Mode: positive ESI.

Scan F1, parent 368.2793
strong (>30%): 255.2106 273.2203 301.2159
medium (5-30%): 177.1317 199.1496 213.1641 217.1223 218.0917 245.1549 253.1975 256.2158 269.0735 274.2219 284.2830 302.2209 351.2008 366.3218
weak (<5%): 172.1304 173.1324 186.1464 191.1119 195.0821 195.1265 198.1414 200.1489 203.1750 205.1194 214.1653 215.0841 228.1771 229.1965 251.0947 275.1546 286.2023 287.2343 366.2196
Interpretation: Composition C21H38NO4+; not identified further. A better scan would help confirm this. Estimated probability 0.95. It comes off at 403 s.
Fragment ions: 301.2159: C20H29O2+ (loss of CH9NO2); 273.2203: C19H29O+ (loss of C2H9NO3); 255.2106: C19H27+; 173.1324: C13H17+

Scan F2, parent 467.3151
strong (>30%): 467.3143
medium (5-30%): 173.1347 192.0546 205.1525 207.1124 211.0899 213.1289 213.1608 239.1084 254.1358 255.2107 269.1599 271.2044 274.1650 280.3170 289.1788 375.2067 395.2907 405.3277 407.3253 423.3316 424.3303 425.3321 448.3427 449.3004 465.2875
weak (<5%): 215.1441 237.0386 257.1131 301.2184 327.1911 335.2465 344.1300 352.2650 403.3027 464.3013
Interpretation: Ion formula probably C30H43O4+. It comes off at 406 s.

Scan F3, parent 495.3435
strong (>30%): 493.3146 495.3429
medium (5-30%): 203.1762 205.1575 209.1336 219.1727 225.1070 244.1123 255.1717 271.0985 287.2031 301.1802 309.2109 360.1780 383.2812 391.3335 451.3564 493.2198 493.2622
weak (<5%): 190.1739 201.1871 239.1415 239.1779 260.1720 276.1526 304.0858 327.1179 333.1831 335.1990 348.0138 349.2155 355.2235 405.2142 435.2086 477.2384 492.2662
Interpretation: Ion formula probably C30H48NaO4+. It comes off at 407 s.

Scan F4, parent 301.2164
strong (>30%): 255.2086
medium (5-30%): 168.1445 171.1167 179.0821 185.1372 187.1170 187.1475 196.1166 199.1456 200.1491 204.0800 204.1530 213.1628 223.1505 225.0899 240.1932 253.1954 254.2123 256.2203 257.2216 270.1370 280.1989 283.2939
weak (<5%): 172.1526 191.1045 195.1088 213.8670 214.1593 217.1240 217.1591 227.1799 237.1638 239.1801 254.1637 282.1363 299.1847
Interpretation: Ion formula probably C20H29O2+. It comes off at 408 s.

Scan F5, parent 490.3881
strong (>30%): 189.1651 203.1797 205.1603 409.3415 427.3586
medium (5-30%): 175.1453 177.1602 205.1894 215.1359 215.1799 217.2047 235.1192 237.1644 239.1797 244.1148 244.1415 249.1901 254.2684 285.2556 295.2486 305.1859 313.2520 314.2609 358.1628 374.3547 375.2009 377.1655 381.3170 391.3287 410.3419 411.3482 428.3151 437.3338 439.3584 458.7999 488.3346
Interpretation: Composition C30H52NO4+; not identified further. It comes off at 408 s.

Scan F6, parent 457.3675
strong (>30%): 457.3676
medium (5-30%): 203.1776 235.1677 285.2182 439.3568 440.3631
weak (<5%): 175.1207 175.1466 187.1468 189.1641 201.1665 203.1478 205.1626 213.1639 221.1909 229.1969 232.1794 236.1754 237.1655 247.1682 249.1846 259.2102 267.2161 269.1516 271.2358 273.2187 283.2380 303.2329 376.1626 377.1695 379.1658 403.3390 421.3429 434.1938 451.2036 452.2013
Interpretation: C30H49O3+; most likely C30H48O3 as [M+H]+. No structure assigned. It comes off at 411 s.

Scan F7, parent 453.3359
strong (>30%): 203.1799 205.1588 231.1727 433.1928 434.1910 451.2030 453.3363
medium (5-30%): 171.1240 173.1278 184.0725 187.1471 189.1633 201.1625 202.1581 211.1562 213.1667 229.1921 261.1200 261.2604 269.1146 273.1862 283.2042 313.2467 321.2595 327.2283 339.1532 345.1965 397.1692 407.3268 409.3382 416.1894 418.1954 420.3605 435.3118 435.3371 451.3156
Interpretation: Composition C30H45O3+; not identified further. Much of the strong signal is not assigned to this ion. It comes off at 411 s.

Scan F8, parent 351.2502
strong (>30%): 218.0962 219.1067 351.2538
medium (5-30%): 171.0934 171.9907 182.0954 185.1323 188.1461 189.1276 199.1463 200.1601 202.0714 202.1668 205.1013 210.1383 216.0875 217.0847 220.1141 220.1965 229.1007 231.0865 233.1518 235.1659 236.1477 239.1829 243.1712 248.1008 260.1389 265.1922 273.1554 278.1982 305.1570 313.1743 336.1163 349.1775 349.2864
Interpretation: Ion formula probably C19H36NaO4+. Another ion of the same compound would help confirm this. It comes off at 421 s.

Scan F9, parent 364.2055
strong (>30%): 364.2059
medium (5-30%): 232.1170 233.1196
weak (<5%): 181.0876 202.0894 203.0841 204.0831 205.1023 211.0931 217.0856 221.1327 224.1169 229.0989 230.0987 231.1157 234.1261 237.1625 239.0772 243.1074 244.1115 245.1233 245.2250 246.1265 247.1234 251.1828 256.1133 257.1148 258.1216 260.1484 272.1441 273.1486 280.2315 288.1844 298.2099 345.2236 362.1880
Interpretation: C27H26N+; most likely C27H25N as [M+H]+. No structure assigned. A better scan would help confirm this. Estimated probability 0.73. It comes off at 426 s.
Structure candidates for C27H25N [M+H]+, most likely first: Cc1cc(C)cc(-c2nccc3c4ccc(c23)CCc2ccc(cc2)CC4)c1, p=0.07; 4,5-dibenzylidene-1,2,3,6,7,8-hexahydroacridine, C(=C1CCCc2cc3c(nc21)C(=Cc1ccccc1)CCC3)c1ccccc1, p=0.03; other, p=0.90
Fragment ions: 364.2059: C27H26N+ precursor; 272.1441: C20H18N+ (loss of C7H8); 246.1265: C18H16N+; 244.1115: C18H14N+; 237.1625: C18H21+; 233.1196: C17H15N+•; 231.1157: C18H15+; 221.1327: C17H17+

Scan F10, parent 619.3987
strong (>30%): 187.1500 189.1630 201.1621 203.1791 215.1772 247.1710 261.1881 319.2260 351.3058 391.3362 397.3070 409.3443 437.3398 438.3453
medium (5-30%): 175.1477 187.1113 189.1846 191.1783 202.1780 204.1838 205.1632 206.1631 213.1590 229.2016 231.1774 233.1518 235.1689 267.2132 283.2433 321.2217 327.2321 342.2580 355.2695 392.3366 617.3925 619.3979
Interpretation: Ion formula probably C39H55O6+. A better scan would help confirm this. It comes off at 428 s.

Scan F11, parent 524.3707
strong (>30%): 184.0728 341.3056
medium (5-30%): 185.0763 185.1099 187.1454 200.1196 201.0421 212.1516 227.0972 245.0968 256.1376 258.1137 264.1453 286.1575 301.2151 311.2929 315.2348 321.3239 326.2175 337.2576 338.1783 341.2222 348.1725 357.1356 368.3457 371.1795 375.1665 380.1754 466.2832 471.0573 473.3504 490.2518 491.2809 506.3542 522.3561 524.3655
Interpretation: Composition C26H55NO7P+; not identified further. It comes off at 430 s.

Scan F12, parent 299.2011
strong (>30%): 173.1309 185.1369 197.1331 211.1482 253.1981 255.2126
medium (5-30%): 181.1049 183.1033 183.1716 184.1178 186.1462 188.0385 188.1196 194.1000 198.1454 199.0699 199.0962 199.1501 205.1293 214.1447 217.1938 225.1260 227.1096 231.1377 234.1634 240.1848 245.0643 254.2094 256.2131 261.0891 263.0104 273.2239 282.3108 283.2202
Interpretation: Composition C20H27O2+; not identified further. A better scan would help confirm this. It comes off at 431 s.

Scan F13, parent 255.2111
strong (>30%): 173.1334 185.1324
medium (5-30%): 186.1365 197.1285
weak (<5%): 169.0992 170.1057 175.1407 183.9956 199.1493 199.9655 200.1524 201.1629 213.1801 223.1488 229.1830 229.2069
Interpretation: Ion formula probably C19H27+. Possibly formed in the source. Estimated probability 0.79. It comes off at 433 s.
Fragment ions: 185.1324: C14H17+ (loss of C5H10)

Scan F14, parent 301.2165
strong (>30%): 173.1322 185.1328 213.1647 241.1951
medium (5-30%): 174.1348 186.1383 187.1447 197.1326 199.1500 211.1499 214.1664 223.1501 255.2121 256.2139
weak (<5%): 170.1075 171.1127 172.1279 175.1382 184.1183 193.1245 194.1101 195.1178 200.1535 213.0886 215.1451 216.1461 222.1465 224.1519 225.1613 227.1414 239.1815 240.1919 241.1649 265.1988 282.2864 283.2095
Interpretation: Composition C20H29O2+; not identified further. A better scan would help confirm this. Estimated probability 0.97. It comes off at 433 s.
Structure candidates for C20H28O2 [M+H]+, most likely first: dehydroabietic acid, CC(C)c1ccc2c(c1)CCC1C(C)(C(=O)O)CCCC21C, p=0.09; CC(C)c1ccc2c(c1)CCC1C(C)(OC=O)CCCC21C, p=0.05; C=C1CC2C1CC=C1C2CCC2C(C)(C(=O)O)CCCC12C, p=0.03; other, p=0.83
Fragment ions: 241.1951: C18H25+ (loss of C2H4O2); 197.1326: C15H17+; 185.1328: C14H17+; 173.1322: C13H17+

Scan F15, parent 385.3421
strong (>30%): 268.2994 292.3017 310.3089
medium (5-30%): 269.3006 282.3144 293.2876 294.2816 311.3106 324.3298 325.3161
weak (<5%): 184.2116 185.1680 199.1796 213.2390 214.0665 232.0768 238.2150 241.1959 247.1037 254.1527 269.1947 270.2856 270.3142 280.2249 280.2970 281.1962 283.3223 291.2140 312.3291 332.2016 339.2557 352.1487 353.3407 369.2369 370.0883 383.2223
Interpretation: Ion formula probably C22H45N2O3+. A better scan would help confirm this. Estimated probability 0.86. It comes off at 434 s.
Fragment ions: 310.3089: C20H40NO+ (loss of C2H5NO2); 282.3144: C19H40N+; 270.3142: C18H40N+; 268.2994: C18H38N+

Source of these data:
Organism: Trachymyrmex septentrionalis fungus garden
MS platform: maXis
Extract: dichloromethane/methanol
Material: fungus garden
Method: C18 reversed phase, ESI, maXis Q-TOF
Study: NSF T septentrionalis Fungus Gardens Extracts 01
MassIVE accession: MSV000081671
